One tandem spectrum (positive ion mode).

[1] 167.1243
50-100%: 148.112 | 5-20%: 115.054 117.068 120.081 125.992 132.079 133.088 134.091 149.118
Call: Composition C10H16NO+; not identified further. What was isolated is the M+1 isotope of that ion. tR 63 s.

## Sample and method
Sample origin: Homo sapiens
MS platform: maXis
Study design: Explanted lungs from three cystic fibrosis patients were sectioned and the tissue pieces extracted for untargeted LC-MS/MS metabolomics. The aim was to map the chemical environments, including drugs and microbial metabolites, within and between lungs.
Clinical group: cystic fibrosis
Extract: ethyl acetate:methanol:water 2:2:1
Material: lung tissue
Project: Cystic Fibrosis Human lung tissue
Tags: cystic fibrosis, human tissue, lung
MassIVE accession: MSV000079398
